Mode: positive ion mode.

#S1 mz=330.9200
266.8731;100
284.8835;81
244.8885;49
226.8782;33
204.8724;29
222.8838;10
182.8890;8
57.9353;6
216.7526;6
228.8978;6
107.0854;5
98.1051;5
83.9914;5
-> Likely inorganic or metal-containing ion. Retention 10.4 min.

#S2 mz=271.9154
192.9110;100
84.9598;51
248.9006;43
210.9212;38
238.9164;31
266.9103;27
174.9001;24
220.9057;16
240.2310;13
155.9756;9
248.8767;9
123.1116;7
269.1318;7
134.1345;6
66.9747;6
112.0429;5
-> Likely inorganic or metal-containing ion. Retention 10.3 min.

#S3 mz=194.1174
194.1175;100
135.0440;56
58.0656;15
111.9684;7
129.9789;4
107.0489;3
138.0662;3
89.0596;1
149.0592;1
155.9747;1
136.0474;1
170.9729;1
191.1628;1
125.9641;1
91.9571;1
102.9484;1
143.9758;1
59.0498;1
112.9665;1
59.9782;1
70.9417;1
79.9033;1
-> Tentatively (4-carboxyphenyl)methyl-trimethylazanium, C[N+](C)(C)Cc1ccc(C(=O)O)cc1 or a related isomer (C11H16NO2, [M]+). Retention 10.1 min.
Structure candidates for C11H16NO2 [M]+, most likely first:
- (4-carboxyphenyl)methyl-trimethylazanium, C[N+](C)(C)Cc1ccc(C(=O)O)cc1 (42%)
- (3-carboxyphenyl)methyl-trimethylazanium, C[N+](C)(C)Cc1cccc(C(=O)O)c1 (6%)
- none of these (52%)
Peak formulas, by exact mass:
- 58.0656: C3H8N+
- 107.0489: C7H7O+ (C4H9NO lost)
- 135.0440: C8H7O2+ (C3H9N lost)
- 194.1175: precursor

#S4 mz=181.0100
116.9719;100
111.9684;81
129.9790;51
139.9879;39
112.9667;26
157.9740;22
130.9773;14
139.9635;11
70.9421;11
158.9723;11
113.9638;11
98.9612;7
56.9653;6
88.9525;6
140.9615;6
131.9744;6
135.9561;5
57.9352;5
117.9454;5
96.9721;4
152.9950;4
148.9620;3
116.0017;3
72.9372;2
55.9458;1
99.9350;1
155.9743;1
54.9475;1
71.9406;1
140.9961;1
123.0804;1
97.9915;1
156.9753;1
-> Likely inorganic or metal-containing ion. Retention 10.3 min.

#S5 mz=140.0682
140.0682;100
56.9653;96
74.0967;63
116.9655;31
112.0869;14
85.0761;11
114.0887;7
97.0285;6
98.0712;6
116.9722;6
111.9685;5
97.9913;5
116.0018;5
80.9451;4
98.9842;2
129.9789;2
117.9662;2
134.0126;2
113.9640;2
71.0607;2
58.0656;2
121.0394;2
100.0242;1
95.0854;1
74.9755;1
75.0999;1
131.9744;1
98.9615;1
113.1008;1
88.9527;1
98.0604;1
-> No formula scored well. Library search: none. Retention 9.9 min.

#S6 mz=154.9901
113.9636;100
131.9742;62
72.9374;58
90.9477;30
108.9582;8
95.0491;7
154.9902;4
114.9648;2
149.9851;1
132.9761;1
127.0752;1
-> Likely inorganic or metal-containing ion. Retention 10.1 min.

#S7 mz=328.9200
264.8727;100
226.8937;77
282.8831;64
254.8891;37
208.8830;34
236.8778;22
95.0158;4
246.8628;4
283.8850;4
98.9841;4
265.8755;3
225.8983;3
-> Likely inorganic or metal-containing ion. Retention 10.4 min.

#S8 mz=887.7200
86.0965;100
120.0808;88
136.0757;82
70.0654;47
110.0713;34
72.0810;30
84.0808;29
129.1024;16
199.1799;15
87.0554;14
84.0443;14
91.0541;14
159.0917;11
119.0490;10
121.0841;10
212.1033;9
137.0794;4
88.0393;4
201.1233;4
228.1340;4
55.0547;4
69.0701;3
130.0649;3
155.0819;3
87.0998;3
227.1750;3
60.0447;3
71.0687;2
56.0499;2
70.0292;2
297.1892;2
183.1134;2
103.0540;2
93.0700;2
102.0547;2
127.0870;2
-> No formula scored well. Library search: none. Retention 10.1 min.

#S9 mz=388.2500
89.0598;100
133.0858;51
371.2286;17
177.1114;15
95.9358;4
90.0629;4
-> Tentative formulas, best first: C20H38NO4S+ (73% of fragment height). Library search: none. Retention 9.9 min.

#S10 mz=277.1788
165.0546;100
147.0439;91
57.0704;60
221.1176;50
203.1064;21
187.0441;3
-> Tentatively 3,5-Di-tert-butyl-4-hydroxycinnamic acid, (E)-, CC(C)(C)c1cc(C=CC(=O)O)cc(C(C)(C)C)c1O or a related isomer (C17H24O3, [M+H]+). Likely class: Cinnamic acids and derivatives. Retention 10.5 min.
Structure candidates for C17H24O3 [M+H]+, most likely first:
- 3,5-Di-tert-butyl-4-hydroxycinnamic acid, (E)-, CC(C)(C)c1cc(C=CC(=O)O)cc(C(C)(C)C)c1O (44%)
- 6,8-ditert-butyl-2-hydroxy-2,3-dihydrochromen-4-one, CC(C)(C)c1cc2c(c(C(C)(C)C)c1)OC(O)CC2=O (4%)
- none of these (52%)
Peak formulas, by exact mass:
- 57.0704: C4H9+
- 147.0439: C9H7O2+
- 165.0546: C9H9O3+
- 203.1064: C13H15O2+ (C4H10O lost)
- 221.1176: C13H17O3+ (C4H8 lost)

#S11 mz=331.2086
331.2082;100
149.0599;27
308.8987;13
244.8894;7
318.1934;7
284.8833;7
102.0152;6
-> Ion formula C15H32NaO6+; adduct and structure open. Another ion of the same compound would help confirm this. Retention 10.1 min.

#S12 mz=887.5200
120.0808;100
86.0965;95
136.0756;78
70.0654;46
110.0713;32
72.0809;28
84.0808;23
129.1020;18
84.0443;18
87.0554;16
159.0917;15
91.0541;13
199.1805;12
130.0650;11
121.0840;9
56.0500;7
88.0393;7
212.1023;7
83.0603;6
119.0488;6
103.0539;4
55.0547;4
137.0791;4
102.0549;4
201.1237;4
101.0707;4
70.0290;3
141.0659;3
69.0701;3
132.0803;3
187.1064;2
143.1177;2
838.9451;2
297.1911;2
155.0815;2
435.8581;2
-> No formula scored well. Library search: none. Retention 10.1 min.

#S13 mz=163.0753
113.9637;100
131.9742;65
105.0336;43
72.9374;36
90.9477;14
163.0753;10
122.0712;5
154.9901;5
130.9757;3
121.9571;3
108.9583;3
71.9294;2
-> Ion formula C10H11O2+; adduct and structure open. Much of the strong signal is not assigned to this ion. Retention 10.5 min.

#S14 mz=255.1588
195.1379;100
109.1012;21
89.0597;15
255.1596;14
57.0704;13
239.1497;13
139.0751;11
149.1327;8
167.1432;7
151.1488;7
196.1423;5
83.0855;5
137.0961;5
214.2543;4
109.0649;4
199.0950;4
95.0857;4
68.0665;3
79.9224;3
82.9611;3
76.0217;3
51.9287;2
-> Ion C14H23O4+, likely [M+H]+ of C14H22O4; structure open. Retention 10.3 min.
Peak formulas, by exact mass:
- 57.0704: C4H9+
- 83.0855: C6H11+
- 109.0649: C7H9O+
- 109.1012: C8H13+
- 137.0961: C9H13O+
- 139.0751: C8H11O2+
- 149.1327: C11H17+
- 151.1488: C11H19+
- 167.1432: C11H19O+ (C3H4O3 lost)
- 195.1379: C12H19O2+ (C2H4O2 lost)
- 255.1596: precursor

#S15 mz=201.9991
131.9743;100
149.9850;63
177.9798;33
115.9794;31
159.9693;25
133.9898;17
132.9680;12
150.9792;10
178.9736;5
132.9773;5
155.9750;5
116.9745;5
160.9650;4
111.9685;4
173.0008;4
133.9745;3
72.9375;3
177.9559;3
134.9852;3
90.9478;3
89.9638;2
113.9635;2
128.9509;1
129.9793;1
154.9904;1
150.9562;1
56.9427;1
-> Likely inorganic or metal-containing ion. Retention 10.3 min.

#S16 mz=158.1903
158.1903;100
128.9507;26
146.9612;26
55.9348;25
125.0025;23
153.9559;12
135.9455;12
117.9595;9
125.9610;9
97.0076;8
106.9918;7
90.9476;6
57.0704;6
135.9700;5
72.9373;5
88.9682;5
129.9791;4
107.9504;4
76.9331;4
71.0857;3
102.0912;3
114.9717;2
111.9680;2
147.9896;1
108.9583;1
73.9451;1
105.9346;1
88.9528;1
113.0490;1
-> No formula scored well. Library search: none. Retention 10.1 min.

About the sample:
MS platform: Q Exactive
Sample metadata: run type: blank; method: C18 reversed-phase, positive mode, Q Exactive
Dataset: SEED - - part 1 Jan 2018
